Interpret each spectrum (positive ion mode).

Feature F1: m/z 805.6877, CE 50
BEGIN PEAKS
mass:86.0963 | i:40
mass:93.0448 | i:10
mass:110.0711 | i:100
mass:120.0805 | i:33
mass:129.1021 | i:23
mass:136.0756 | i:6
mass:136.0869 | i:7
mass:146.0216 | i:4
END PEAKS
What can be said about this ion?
By mass alone: 136.0869 C7H10N3+, 136.0756 C8H10NO+, 129.1021 C6H13N2O+, 120.0805 C8H10N+, 110.0711 C5H8N3+, 93.0448 C5H5N2+, 86.0963 C5H12N+. Possible markers: 120.0805 (phenylalanine immonium), 110.0711 (histidine immonium), 86.0963 (leucine or isoleucine immonium). The spectrum may be mixed. It comes off at 15.7 min.

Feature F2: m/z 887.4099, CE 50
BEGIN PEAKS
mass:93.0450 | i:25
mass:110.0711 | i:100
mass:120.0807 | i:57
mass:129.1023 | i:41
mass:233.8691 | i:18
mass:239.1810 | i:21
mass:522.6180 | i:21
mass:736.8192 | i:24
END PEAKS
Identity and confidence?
By mass alone: 129.1023 C6H13N2O+, 120.0807 C8H10N+, 110.0711 C5H8N3+, 93.0450 C5H5N2+. Possible markers: 120.0807 (phenylalanine immonium), 110.0711 (histidine immonium). The spectrum may be mixed. It comes off at 15.7 min.

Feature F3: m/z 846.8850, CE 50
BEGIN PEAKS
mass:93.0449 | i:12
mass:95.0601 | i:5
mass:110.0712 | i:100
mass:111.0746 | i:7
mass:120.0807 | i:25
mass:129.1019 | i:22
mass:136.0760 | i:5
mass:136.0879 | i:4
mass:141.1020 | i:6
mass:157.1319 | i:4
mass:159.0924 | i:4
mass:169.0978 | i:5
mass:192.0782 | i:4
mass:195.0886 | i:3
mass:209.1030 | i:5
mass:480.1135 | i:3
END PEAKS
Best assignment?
By mass alone: 141.1020 C7H13N2O+, 129.1019 C6H13N2O+, 120.0807 C8H10N+, 110.0712 C5H8N3+, 93.0449 C5H5N2+. Possible markers: 120.0807 (phenylalanine immonium), 110.0712 (histidine immonium). The spectrum may be mixed. It comes off at 15.7 min.

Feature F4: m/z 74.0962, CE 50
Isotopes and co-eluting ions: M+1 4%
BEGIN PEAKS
mass:46.0651 | i:11 | ann:C2H8N+ (C2H4 lost)
mass:56.0493 | i:1
mass:74.0964 | i:100 | ann:C4H12N+ precursor
END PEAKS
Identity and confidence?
Composition C4H12N+; not identified further. Likely class: Organonitrogen compounds. It comes off at 15.7 min.

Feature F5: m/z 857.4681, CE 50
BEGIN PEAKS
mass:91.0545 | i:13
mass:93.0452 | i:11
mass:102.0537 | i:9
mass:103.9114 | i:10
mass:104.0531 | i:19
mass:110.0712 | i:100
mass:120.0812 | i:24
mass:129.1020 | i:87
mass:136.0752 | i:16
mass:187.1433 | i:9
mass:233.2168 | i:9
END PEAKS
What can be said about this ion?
By mass alone: 136.0752 C8H10NO+, 129.1020 C6H13N2O+, 110.0712 C5H8N3+, 91.0545 C7H7+. Possible markers: 136.0752 (tyrosine immonium), 110.0712 (histidine immonium). The spectrum may be mixed. It comes off at 15.7 min.

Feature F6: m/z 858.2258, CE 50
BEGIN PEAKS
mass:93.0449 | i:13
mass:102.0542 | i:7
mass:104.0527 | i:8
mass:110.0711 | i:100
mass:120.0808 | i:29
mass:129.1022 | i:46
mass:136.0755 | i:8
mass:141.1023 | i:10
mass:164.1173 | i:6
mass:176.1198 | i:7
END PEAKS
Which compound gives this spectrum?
By mass alone: 141.1023 C7H13N2O+, 136.0755 C8H10NO+, 129.1022 C6H13N2O+, 120.0808 C8H10N+, 110.0711 C5H8N3+, 93.0449 C5H5N2+. Possible markers: 120.0808 (phenylalanine immonium), 110.0711 (histidine immonium). The spectrum may be mixed. It comes off at 15.7 min.

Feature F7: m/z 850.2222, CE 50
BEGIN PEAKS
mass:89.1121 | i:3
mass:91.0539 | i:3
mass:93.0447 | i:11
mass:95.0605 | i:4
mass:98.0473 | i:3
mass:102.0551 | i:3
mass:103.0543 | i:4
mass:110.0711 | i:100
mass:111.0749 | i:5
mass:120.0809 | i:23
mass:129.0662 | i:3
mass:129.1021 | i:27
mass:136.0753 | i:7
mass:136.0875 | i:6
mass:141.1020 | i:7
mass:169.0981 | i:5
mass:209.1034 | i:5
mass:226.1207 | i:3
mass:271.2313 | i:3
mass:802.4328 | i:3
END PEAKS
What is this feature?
By mass alone: 141.1020 C7H13N2O+, 136.0753 C8H10NO+, 129.1021 C6H13N2O+, 120.0809 C8H10N+, 110.0711 C5H8N3+, 93.0447 C5H5N2+. Possible markers: 120.0809 (phenylalanine immonium), 110.0711 (histidine immonium). The spectrum may be mixed. It comes off at 15.7 min.

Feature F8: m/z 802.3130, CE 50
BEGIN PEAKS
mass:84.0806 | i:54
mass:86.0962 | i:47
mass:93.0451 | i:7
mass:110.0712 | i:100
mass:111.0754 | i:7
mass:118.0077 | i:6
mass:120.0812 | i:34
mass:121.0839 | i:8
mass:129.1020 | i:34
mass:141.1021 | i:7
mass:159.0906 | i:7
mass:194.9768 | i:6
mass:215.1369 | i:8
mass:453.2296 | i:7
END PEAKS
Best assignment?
By mass alone: 141.1021 C7H13N2O+, 129.1020 C6H13N2O+, 110.0712 C5H8N3+, 86.0962 C5H12N+, 84.0806 C5H10N+. Possible markers: 110.0712 (histidine immonium), 86.0962 (leucine or isoleucine immonium), 84.0806 (lysine or pipecolate immonium). The spectrum may be mixed. It comes off at 15.7 min.

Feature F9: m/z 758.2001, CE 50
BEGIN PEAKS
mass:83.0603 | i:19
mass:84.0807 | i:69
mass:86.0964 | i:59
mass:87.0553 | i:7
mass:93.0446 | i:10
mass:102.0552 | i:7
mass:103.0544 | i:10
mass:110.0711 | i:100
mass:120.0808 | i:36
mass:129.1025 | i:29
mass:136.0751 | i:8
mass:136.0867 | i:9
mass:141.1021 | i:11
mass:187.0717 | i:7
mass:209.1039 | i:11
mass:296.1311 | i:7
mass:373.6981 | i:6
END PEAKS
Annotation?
By mass alone: 141.1021 C7H13N2O+, 136.0867 C7H10N3+, 136.0751 C8H10NO+, 129.1025 C6H13N2O+, 120.0808 C8H10N+, 110.0711 C5H8N3+, 103.0544 C8H7+, 102.0552 C4H8NO2+, 93.0446 C5H5N2+, 87.0553 C3H7N2O+, 86.0964 C5H12N+, 84.0807 C5H10N+, 83.0603 C4H7N2+. Possible markers: 120.0808 (phenylalanine immonium), 110.0711 (histidine immonium), 86.0964 (leucine or isoleucine immonium). It comes off at 15.7 min.

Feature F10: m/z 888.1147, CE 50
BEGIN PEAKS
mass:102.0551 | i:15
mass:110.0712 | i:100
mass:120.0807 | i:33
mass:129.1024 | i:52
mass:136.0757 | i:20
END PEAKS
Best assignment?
By mass alone: 136.0757 C8H10NO+, 129.1024 C6H13N2O+, 120.0807 C8H10N+, 110.0712 C5H8N3+, 102.0551 C4H8NO2+. Possible markers: 136.0757 (tyrosine immonium), 120.0807 (phenylalanine immonium), 110.0712 (histidine immonium). The spectrum may be mixed. It comes off at 15.7 min.

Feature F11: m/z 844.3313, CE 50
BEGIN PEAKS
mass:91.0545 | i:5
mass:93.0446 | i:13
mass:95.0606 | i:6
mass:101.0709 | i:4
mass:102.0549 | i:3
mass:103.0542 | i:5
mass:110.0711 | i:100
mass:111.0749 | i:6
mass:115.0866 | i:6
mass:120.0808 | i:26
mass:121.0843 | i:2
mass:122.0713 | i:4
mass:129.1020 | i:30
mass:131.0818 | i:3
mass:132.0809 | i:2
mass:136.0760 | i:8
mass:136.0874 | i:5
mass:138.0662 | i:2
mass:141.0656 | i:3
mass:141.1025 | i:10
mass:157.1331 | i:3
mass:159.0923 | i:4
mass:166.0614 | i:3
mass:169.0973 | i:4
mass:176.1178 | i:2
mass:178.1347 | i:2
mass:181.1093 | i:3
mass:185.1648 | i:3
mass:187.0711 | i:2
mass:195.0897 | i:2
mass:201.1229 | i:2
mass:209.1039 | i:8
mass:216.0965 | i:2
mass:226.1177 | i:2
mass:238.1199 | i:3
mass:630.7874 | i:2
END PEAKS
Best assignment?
By mass alone: 141.1025 C7H13N2O+, 136.0760 C8H10NO+, 129.1020 C6H13N2O+, 120.0808 C8H10N+, 115.0866 C5H11N2O+, 110.0711 C5H8N3+, 103.0542 C8H7+, 95.0606 C5H7N2+, 93.0446 C5H5N2+. Possible markers: 120.0808 (phenylalanine immonium), 110.0711 (histidine immonium). The spectrum may be mixed. It comes off at 15.7 min.

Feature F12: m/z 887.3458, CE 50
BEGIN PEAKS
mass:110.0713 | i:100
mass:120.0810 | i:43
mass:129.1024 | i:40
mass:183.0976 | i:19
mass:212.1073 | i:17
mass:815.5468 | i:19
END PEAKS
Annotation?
By mass alone: 129.1024 C6H13N2O+, 120.0810 C8H10N+, 110.0713 C5H8N3+. Possible markers: 120.0810 (phenylalanine immonium), 110.0713 (histidine immonium). The spectrum may be mixed. It comes off at 15.7 min.

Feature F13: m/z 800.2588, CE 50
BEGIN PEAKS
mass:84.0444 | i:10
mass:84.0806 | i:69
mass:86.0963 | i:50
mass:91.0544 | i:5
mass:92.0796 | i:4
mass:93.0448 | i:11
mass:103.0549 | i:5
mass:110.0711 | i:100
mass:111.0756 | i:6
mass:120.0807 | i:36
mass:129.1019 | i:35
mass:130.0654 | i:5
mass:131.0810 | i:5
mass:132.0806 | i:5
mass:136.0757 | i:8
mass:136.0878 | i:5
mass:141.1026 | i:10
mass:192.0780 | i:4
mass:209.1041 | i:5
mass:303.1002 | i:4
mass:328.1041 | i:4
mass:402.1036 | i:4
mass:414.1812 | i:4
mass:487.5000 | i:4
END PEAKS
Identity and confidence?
By mass alone: 141.1026 C7H13N2O+, 136.0757 C8H10NO+, 131.0810 C5H11N2O2+, 129.1019 C6H13N2O+, 120.0807 C8H10N+, 110.0711 C5H8N3+, 93.0448 C5H5N2+, 86.0963 C5H12N+, 84.0806 C5H10N+, 84.0444 C4H6NO+. Possible markers: 120.0807 (phenylalanine immonium), 110.0711 (histidine immonium), 86.0963 (leucine or isoleucine immonium). The spectrum may be mixed. It comes off at 15.7 min.

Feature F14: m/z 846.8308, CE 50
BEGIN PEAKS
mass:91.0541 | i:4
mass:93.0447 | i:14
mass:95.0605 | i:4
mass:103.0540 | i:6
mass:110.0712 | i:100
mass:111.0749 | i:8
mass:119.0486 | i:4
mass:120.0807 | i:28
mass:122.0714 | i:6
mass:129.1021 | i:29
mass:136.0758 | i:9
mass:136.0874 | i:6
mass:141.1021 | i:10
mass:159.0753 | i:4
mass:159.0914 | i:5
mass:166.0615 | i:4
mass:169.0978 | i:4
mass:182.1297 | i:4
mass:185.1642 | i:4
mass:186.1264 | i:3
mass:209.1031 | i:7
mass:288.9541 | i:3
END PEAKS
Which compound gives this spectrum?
By mass alone: 159.0914 C10H11N2+, 141.1021 C7H13N2O+, 136.0758 C8H10NO+, 129.1021 C6H13N2O+, 122.0714 C6H8N3+, 120.0807 C8H10N+, 110.0712 C5H8N3+, 103.0540 C8H7+, 93.0447 C5H5N2+. Possible markers: 120.0807 (phenylalanine immonium), 110.0712 (histidine immonium). The spectrum may be mixed. It comes off at 15.7 min.

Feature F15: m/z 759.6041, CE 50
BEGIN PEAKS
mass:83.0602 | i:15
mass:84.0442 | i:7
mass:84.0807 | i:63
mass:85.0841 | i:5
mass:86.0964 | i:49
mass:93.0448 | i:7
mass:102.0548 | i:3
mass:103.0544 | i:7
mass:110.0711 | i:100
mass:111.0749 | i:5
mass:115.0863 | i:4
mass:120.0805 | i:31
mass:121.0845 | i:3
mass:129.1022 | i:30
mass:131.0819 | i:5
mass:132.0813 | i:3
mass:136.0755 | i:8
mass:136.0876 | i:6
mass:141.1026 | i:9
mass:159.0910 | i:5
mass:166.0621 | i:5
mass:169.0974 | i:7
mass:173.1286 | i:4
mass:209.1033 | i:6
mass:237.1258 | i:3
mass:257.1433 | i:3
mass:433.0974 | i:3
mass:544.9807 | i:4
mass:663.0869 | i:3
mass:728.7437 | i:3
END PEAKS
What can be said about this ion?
By mass alone: 169.0974 C8H13N2O2+, 136.0755 C8H10NO+, 129.1022 C6H13N2O+, 120.0805 C8H10N+, 110.0711 C5H8N3+, 103.0544 C8H7+, 93.0448 C5H5N2+, 86.0964 C5H12N+, 84.0807 C5H10N+, 84.0442 C4H6NO+, 83.0602 C4H7N2+. Possible markers: 120.0805 (phenylalanine immonium), 110.0711 (histidine immonium), 86.0964 (leucine or isoleucine immonium). The spectrum may be mixed. It comes off at 15.7 min.

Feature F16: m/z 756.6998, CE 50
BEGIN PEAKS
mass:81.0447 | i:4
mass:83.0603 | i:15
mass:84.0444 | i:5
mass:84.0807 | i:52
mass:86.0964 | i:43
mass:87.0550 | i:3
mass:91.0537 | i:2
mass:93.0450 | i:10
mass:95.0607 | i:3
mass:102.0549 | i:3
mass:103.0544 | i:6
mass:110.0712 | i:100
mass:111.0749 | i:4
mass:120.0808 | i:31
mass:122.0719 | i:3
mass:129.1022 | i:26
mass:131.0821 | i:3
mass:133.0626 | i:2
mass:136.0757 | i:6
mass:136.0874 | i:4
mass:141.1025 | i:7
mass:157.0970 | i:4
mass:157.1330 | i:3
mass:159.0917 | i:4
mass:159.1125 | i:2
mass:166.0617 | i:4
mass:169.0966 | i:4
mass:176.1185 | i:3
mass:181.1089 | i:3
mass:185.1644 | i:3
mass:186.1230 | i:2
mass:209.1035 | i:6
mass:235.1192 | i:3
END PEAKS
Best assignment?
By mass alone: 141.1025 C7H13N2O+, 136.0757 C8H10NO+, 129.1022 C6H13N2O+, 120.0808 C8H10N+, 110.0712 C5H8N3+, 103.0544 C8H7+, 93.0450 C5H5N2+, 86.0964 C5H12N+, 84.0807 C5H10N+, 84.0444 C4H6NO+, 83.0603 C4H7N2+. Possible markers: 120.0808 (phenylalanine immonium), 110.0712 (histidine immonium), 86.0964 (leucine or isoleucine immonium). The spectrum may be mixed. It comes off at 15.7 min.

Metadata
Mass spectrometer: Thermo Orbitrap Exploris 240
Run type: pooled QC
Sample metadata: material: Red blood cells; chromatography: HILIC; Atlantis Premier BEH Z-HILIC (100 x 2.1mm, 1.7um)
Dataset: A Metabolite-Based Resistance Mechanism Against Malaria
